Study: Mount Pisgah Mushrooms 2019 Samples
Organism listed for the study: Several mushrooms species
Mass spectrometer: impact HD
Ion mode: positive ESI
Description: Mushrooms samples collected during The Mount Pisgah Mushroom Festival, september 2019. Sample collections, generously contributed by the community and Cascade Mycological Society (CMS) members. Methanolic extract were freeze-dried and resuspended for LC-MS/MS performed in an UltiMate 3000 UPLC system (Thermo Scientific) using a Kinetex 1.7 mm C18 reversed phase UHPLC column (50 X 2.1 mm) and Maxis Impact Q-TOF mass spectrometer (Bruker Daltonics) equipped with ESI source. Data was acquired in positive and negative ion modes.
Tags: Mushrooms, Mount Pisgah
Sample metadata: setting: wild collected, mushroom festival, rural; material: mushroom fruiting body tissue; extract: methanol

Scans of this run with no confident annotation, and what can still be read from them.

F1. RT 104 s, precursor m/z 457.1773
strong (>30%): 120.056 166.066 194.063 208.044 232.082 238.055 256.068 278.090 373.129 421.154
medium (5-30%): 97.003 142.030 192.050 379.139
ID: Reads as calcium adduct ion (CaC15H35N3O8S+). (p = 0.53)

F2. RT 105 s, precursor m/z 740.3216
strong (>30%): 740.320 [C44H47NNaO8+ (precursor)]
medium (5-30%): 680.298 [C42H43NNaO6+ (loss of C2H4O2)]
weak (<5%): 128.048 [C7H7NNa+] 379.143 [C22H21NO5+•] 546.250 [C32H36NO7+] 570.204 637.259 681.305 718.338 720.336 722.313 737.314 737.817 738.319
ID: Ion formula probably C44H47NNaO8+. (p = 0.58)

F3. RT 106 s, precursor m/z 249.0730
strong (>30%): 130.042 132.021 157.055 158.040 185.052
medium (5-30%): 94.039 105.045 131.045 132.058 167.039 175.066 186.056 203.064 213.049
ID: By mass alone: 105.045 C6H5N2+, 94.039 C4H4N3+. Ranked ion formulas (unconfirmed): C9H17N2O2S2+, score 0.11. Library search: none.

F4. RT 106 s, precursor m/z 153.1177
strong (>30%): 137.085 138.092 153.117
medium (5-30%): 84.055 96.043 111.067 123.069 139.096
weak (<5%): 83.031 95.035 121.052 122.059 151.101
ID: No formula scored well. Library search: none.

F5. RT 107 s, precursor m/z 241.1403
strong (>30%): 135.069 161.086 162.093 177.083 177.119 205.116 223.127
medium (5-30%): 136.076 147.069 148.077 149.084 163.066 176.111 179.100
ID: No formula scored well. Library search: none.

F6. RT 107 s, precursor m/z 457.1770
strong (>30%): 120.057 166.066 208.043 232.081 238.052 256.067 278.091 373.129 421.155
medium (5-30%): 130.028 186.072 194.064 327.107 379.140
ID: Reads as calcium adduct ion (CaC15H35N3O8S+). (p = 0.53)

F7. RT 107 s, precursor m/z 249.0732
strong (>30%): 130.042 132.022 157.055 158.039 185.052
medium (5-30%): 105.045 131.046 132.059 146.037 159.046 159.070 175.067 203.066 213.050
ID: Losses from the precursor: CH2O2 to 203.066. By mass alone: 105.045 C6H5N2+. Ranked ion formulas (unconfirmed): C9H17N2O2S2+, score 0.09. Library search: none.

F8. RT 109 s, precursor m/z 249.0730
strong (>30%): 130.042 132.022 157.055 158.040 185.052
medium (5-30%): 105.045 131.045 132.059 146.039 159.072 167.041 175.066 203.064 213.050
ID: By mass alone: 105.045 C6H5N2+. Ranked ion formulas (unconfirmed): C9H17N2O2S2+, score 0.08. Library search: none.

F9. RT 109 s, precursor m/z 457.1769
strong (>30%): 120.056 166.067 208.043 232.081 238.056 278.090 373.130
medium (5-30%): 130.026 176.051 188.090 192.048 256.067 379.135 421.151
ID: Reads as calcium adduct ion (CaC15H35N3O8S+). (p = 0.53)

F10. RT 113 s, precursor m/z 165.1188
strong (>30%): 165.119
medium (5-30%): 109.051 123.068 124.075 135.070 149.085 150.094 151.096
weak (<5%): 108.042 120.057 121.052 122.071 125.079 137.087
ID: Losses from the precursor: C2H4 to 137.087. No formula scored well. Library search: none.

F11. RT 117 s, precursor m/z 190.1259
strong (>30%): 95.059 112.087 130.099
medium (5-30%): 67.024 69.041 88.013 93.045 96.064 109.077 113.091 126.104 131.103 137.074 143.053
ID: No formula scored well. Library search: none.

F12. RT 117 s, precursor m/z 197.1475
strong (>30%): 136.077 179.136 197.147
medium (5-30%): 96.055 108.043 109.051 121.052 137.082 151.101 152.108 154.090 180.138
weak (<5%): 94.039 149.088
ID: Losses from the precursor: H2O to 179.136. No formula scored well. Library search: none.

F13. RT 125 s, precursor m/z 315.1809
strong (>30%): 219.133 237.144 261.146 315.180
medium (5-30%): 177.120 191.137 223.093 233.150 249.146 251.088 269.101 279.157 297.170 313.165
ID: Losses from the precursor: H2O to 297.170. No formula scored well. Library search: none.

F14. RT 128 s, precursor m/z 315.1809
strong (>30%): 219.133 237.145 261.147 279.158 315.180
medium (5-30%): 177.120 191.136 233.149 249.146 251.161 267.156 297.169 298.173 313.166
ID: Losses from the precursor: H2O to 297.169, 2 H2O to 279.158. No formula scored well. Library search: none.

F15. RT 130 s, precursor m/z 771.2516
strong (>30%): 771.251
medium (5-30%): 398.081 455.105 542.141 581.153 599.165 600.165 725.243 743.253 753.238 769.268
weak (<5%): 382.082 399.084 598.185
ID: Losses from the precursor: H2O to 753.238, CO to 743.253, CH2O2 to 725.243. No formula scored well. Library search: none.
